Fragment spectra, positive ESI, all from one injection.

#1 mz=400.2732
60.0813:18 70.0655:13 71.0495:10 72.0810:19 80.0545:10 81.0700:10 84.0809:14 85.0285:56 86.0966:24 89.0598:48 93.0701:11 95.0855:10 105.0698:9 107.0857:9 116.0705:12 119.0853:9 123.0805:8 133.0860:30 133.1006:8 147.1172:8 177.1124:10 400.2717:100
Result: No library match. No formula scored well. Low-mass fragments fit 147.1172 C11H15+, 133.1006 C10H13+, 119.0853 C9H11+, 116.0705 C5H10NO2+, 107.0857 C8H11+, 105.0698 C8H9+, 95.0855 C7H11+, 93.0701 C7H9+, 89.0598 C4H9O2+, 86.0966 C5H12N+, 85.0285 C4H5O2+, 84.0809 C5H10N+, 81.0700 C6H9+, 72.0810 C4H10N+, 70.0655 C4H8N+, 60.0813 C3H10N+. Commonly read as 89.0598 (polyethylene glycol unit), 86.0966 (leucine or isoleucine immonium), 85.0285 (the acylcarnitine marker), though other structures fit. Observed at 2.8 min.

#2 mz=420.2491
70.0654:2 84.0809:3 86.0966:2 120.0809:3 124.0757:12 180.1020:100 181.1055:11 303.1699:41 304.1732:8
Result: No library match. Formula candidates: C22H34N3O5+ (90% of fragment height). Observed at 2.8 min.

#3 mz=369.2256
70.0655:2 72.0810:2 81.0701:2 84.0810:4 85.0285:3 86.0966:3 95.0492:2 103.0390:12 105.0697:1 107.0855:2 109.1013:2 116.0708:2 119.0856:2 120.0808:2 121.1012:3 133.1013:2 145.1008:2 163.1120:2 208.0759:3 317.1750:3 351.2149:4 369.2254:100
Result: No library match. No formula scored well. Neutral losses: H2O to 351.2149. Low-mass fragments fit 145.1008 C11H13+, 133.1013 C10H13+, 120.0808 C8H10N+, 119.0856 C9H11+, 116.0708 C5H10NO2+, 109.1013 C8H13+, 107.0855 C8H11+, 105.0697 C8H9+, 103.0390 C4H7O3+, 86.0966 C5H12N+, 85.0285 C4H5O2+, 84.0810 C5H10N+, 81.0701 C6H9+, 72.0810 C4H10N+, 70.0655 C4H8N+. Commonly read as 86.0966 (leucine or isoleucine immonium), 84.0810 (lysine or pipecolate immonium), 70.0655 (proline immonium), though other structures fit. Observed at 2.8 min.

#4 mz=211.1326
55.0184:8[C3H3O+] 67.0546:19[C5H7+] 69.0702:12[C5H9+] 79.0545:10[C6H7+] 81.0701:52[C6H9+] 91.0543:25[C7H7+] 93.0699:12[C7H9+] 95.0855:10[C7H11+] 97.0648:15[C6H9O+] 105.0699:35[C8H9+] 107.0855:14[C8H11+] 109.0648:10[C7H9O+] 119.0856:34[C9H11+] 121.1012:23 123.1168:32[C9H15+] 129.0699:8[C10H9+] 133.1012:12[C10H13+] 147.1169:100[C11H15+] 148.1203:14 157.1013:30[C12H13+] 165.1275:22[C11H17O+] 175.1119:25[C12H15O+]
Result: A weak lead: FA 12:2;O2, C12H20O4, [M+H-H2O]+. Observed at 2.8 min.

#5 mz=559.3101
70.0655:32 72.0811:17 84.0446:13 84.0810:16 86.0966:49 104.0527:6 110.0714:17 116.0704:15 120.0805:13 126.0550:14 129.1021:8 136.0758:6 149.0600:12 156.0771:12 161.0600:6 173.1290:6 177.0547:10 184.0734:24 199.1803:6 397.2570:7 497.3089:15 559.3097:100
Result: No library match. No formula scored well. Neutral losses: C6H10O5 to 397.2570. Low-mass fragments fit 120.0805 C8H10N+, 116.0704 C5H10NO2+, 86.0966 C5H12N+, 84.0810 C5H10N+, 84.0446 C4H6NO+, 72.0811 C4H10N+, 70.0655 C4H8N+. Commonly read as 120.0805 (phenylalanine immonium), 84.0810 (lysine or pipecolate immonium), 84.0446 (glutamate or glutamine fragment), though other structures fit. Observed at 2.8 min.

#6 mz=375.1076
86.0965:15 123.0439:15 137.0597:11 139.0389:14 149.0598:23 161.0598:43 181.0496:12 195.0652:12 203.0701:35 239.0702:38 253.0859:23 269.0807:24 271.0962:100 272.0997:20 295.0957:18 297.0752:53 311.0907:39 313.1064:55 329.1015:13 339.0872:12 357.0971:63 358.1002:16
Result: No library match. Formula candidates: C20H15N4O4+ (92% of fragment height). Neutral losses: H2O to 357.0971, 2 H2O to 339.0872, CH2O2 to 329.1015, CH2O2 + H2O to 311.0907. Low-mass fragments fit 86.0965 C5H12N+. Observed at 2.9 min.

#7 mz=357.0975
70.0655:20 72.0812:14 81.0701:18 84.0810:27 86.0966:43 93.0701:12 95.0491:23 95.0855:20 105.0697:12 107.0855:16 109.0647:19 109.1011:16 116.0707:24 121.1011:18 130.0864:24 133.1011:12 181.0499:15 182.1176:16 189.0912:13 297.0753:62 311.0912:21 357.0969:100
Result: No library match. Formula candidates: C20H13N4O3+ (96% of fragment height). Neutral losses: CH2O2 to 311.0912, C2H4O2 to 297.0753. Low-mass fragments fit 133.1011 C10H13+, 116.0707 C5H10NO2+, 109.1011 C8H13+, 107.0855 C8H11+, 105.0697 C8H9+, 95.0855 C7H11+, 93.0701 C7H9+, 86.0966 C5H12N+, 84.0810 C5H10N+, 81.0701 C6H9+, 72.0812 C4H10N+, 70.0655 C4H8N+. Commonly read as 86.0966 (leucine or isoleucine immonium), 84.0810 (lysine or pipecolate immonium), 70.0655 (proline immonium), though other structures fit. Observed at 2.9 min.

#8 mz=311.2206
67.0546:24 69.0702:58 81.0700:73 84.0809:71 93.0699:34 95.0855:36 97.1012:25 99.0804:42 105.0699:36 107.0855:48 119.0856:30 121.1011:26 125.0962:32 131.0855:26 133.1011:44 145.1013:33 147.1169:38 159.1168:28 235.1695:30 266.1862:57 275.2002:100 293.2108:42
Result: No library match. No formula scored well. Neutral losses: H2O to 293.2108, 2 H2O to 275.2002. Low-mass fragments fit 147.1169 C11H15+, 133.1011 C10H13+, 119.0856 C9H11+, 107.0855 C8H11+, 105.0699 C8H9+, 97.1012 C7H13+, 95.0855 C7H11+, 93.0699 C7H9+, 84.0809 C5H10N+, 81.0700 C6H9+, 69.0702 C5H9+, 67.0546 C5H7+. Commonly read as 84.0809 (lysine or pipecolate immonium), though other structures fit. Observed at 2.9 min.

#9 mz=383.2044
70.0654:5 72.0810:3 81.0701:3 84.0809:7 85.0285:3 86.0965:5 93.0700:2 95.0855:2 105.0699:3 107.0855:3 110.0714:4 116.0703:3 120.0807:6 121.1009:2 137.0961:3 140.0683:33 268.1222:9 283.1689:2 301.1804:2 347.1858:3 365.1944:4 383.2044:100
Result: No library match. Formula candidates: C14H32N4O6P+ (100% of fragment height). Neutral losses: H2O to 365.1944. Low-mass fragments fit 120.0807 C8H10N+, 116.0703 C5H10NO2+, 107.0855 C8H11+, 105.0699 C8H9+, 95.0855 C7H11+, 93.0700 C7H9+, 86.0965 C5H12N+, 85.0285 C4H5O2+, 84.0809 C5H10N+, 81.0701 C6H9+, 72.0810 C4H10N+, 70.0654 C4H8N+. Commonly read as 120.0807 (phenylalanine immonium), 86.0965 (leucine or isoleucine immonium), 84.0809 (lysine or pipecolate immonium), though other structures fit. Observed at 2.9 min.

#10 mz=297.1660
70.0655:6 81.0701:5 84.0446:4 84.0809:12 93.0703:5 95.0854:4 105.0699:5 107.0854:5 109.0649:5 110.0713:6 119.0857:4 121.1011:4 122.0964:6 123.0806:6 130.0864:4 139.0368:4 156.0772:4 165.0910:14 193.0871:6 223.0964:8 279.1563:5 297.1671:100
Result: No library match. No formula scored well. Neutral losses: H2O to 279.1563. Low-mass fragments fit 119.0857 C9H11+, 107.0854 C8H11+, 105.0699 C8H9+, 95.0854 C7H11+, 93.0703 C7H9+, 84.0809 C5H10N+, 84.0446 C4H6NO+, 81.0701 C6H9+, 70.0655 C4H8N+. Commonly read as 84.0809 (lysine or pipecolate immonium), 84.0446 (glutamate or glutamine fragment), 70.0655 (proline immonium), though other structures fit. Observed at 2.9 min.

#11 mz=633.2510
70.0655:50[C4H8N+] 72.0811:47[C4H10N+] 84.0810:22[C5H10N+] 86.0966:70[C5H12N+] 110.0712:14[C5H8N3+] 116.0704:21[C5H10NO2+] 120.0811:30[C8H10N+] 129.1022:15[C6H13N2O+] 147.0440:42[C9H7O2+] 155.1181:17[C8H15N2O+] 172.1444:16[C8H18N3O+] 318.1814:17[C17H24N3O3+] 414.1469:19[C24H20N3O4+] 428.1590:12[C25H22N3O4+] 446.1704:15[C25H24N3O5+] 456.1548:37[C26H22N3O5+] 457.1590:23[C23H25N2O8+] 474.1664:100[C26H24N3O6+] 475.1698:27 597.2375:25[C33H33N4O7+] 615.2462:58[C33H35N4O8+] 616.2476:26
Result: Ion C33H37N4O9+, likely [M+H]+ of C33H36N4O9; structure open. Observed at 2.9 min.

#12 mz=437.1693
70.0655:30[C4H8N+] 72.0811:90[C4H10N+] 81.0703:10[C6H9+] 84.0810:23[C5H10N+] 86.0965:29[C5H12N+] 89.0598:29 93.0698:9[C7H9+] 95.0492:12[C6H7O+] 110.0714:11 116.0707:16[C5H10NO2+] 120.0809:23[C8H10N+] 130.0864:9[C6H12NO2+] 133.0860:15 147.0442:12[C9H7O2+] 204.1020:13[C12H14NO2+] 349.0702:14[C20H13O6+] 366.0974:9[C20H16NO6+] 378.0975:100[C21H16NO6+] 379.1004:27 420.1439:79[C24H22NO6+] 421.1478:25 437.1674:55[C24H25N2O6+ precursor]
Result: Ion formula probably C24H25N2O6+. This scan alone may not settle the call. Observed at 2.9 min.

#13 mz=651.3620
70.0654:19[C4H8N+] 86.0966:62[C5H12N+] 116.0707:58[C5H10NO2+] 120.0806:24[C8H10N+] 212.1281:36[C11H18NO3+] 228.1024:23[C14H14NO2+] 229.1546:29[C11H21N2O3+] 233.1647:25[C14H21N2O+] 261.1596:24[C15H21N2O2+] 264.1228:75[C14H18NO4+] 311.1748:89[C19H23N2O2+] 312.1779:17 339.1702:39[C20H23N2O3+] 341.1864:100[C20H25N2O3+] 342.1891:24 359.1967:79[C20H27N2O4+] 360.2001:18 369.1815:48[C21H25N2O4+] 377.2076:21[C20H29N2O5+] 387.1916:36[C21H27N2O5+] 452.2553:25[C28H36O5+•] 482.2654:33
Result: Ion formula probably C32H51N4O10+. Observed at 2.9 min.

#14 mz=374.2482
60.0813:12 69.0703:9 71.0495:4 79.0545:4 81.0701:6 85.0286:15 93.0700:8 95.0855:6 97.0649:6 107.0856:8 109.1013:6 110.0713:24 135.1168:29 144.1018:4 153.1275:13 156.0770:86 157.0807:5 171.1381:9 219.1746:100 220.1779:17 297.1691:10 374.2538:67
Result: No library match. No formula scored well. Low-mass fragments fit 135.1168 C10H15+, 109.1013 C8H13+, 107.0856 C8H11+, 95.0855 C7H11+, 93.0700 C7H9+, 85.0286 C4H5O2+, 81.0701 C6H9+, 69.0703 C5H9+, 60.0813 C3H10N+. Observed at 2.9 min.

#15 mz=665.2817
70.0655:23[C4H8N+] 72.0811:17[C4H10N+] 86.0966:25[C5H12N+] 122.0601:23[C7H8NO+] 140.0706:99[C7H10NO2+] 174.0549:46[C10H8NO2+] 204.0656:82[C11H10NO3+] 206.0813:35[C11H12NO3+] 243.1131:17[C14H15N2O2+] 285.1231:42[C16H17N2O3+] 301.1184:13[C16H17N2O4+] 303.1333:100[C16H19N2O4+] 304.1362:14 313.1177:78[C17H17N2O4+] 331.1285:21[C17H19N2O5+] 345.1448:33[C18H21N2O5+] 415.1516:17 416.1598:27[C24H22N3O4+] 474.1662:45[C26H24N3O6+] 475.1731:30 615.2451:52[C33H35N4O8+] 616.2523:17[C33H36N4O8+•]
Result: Ion C34H41N4O10+, likely [M+H]+ of C34H40N4O10; structure open. Observed at 2.9 min.

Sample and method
Sample origin: Mus musculus
Mass spectrometer: Q Exactive
Preparation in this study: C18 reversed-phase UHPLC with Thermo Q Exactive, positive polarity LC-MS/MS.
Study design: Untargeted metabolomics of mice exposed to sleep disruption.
Treatment: sleep disruption (group not specified)
Method: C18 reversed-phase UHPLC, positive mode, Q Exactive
Strain: C57BL/6N
Data set: ONR MouseStudy
Keywords: Sleep disruption
